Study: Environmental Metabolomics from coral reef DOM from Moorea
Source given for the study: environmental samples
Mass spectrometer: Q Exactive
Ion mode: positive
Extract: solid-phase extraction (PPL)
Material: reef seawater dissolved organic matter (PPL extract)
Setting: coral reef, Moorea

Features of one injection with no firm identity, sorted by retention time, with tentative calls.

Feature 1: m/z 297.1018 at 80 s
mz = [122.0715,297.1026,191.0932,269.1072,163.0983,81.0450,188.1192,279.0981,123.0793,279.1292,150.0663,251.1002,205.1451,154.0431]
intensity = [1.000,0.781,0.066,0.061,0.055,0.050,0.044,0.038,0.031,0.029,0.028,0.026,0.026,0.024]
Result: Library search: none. Formula: undetermined. By mass alone: 163.0983 C8H11N4+, 122.0715 C6H8N3+.

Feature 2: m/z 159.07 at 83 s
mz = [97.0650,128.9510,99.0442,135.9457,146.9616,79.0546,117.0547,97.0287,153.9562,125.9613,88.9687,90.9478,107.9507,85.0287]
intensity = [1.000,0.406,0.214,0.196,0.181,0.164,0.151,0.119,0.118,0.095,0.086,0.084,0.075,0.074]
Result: Reads as inorganic or metal-containing ion. A better scan would help confirm this. (p = 0.78)

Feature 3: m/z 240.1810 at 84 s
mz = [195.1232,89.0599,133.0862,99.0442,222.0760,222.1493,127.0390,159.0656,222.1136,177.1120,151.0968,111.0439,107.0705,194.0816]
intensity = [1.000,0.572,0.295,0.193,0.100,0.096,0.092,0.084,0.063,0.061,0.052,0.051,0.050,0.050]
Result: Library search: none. Formula: undetermined. By mass alone: 151.0968 C6H15O4+.

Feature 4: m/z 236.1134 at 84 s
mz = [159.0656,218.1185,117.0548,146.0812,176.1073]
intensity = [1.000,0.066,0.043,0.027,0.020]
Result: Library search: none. Formula: undetermined. By mass alone: 159.0656 C7H11O4+.

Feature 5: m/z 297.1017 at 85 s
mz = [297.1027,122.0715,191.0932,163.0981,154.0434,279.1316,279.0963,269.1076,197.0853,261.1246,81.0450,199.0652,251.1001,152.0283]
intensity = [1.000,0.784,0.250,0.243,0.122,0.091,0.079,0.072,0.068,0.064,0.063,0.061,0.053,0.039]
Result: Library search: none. Formula: undetermined. By mass alone: 163.0981 C8H11N4+, 122.0715 C6H8N3+, 81.0450 C4H5N2+.

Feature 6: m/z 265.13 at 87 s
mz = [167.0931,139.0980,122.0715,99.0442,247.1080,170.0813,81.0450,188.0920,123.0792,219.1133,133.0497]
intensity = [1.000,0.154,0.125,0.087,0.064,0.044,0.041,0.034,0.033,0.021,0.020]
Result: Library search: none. Formula: undetermined. By mass alone: 167.0931 C7H11N4O+, 139.0980 C6H11N4+, 122.0715 C6H8N3+, 99.0442 C5H7O2+.

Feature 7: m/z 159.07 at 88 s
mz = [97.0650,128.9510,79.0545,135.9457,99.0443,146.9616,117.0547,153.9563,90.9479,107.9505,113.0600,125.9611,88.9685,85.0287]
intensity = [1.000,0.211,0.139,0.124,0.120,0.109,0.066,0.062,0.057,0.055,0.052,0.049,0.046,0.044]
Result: Reads as inorganic or metal-containing ion. A better scan would help confirm this. (p = 0.78)

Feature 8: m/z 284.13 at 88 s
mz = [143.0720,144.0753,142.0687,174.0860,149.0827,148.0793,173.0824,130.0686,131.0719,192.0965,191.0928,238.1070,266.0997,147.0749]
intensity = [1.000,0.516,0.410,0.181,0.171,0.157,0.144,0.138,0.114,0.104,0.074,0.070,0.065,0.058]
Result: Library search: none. Formula: undetermined. By mass alone: 149.0827 C7H9N4+.

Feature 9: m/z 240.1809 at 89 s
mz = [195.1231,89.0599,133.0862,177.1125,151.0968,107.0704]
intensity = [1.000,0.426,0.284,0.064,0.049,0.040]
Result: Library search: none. Formula: undetermined.

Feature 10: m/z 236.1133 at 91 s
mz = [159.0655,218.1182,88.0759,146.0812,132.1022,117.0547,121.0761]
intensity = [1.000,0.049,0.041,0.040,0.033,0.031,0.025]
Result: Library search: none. Formula: undetermined. By mass alone: 159.0655 C7H11O4+.

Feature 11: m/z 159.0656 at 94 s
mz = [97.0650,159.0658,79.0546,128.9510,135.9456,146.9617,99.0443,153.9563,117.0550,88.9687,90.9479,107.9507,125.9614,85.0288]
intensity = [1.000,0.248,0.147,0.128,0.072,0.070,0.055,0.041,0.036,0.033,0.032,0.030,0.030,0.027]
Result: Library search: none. Formula: undetermined. By mass alone: 99.0443 C5H7O2+, 97.0650 C6H9O+, 79.0546 C6H7+.

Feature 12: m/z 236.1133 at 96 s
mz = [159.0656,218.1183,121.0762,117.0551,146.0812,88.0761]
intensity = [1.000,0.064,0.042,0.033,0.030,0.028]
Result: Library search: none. Formula: undetermined. By mass alone: 159.0656 C7H11O4+.

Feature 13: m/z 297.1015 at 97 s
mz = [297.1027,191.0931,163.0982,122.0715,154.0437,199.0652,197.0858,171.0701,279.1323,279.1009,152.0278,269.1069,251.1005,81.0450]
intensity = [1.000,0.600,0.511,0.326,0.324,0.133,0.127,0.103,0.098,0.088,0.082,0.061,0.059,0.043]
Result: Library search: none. Formula: undetermined. By mass alone: 163.0982 C8H11N4+, 122.0715 C6H8N3+, 81.0450 C4H5N2+.

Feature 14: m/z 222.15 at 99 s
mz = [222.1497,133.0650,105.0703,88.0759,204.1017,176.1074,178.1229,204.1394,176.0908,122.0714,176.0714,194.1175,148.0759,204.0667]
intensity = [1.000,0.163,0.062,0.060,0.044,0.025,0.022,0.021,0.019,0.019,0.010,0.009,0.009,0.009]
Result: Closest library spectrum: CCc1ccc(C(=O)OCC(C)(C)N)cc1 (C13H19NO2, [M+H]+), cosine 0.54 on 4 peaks; too weak to name it. Formula: undetermined. By mass alone: 105.0703 C8H9+, 88.0759 C4H10NO+.

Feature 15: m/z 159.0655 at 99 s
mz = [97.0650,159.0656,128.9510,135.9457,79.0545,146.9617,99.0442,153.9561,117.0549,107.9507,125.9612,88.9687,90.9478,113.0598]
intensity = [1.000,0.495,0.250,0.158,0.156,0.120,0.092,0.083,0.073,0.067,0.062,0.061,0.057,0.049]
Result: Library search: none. Formula: undetermined. By mass alone: 117.0549 C5H9O3+, 99.0442 C5H7O2+, 97.0650 C6H9O+, 79.0545 C6H7+.
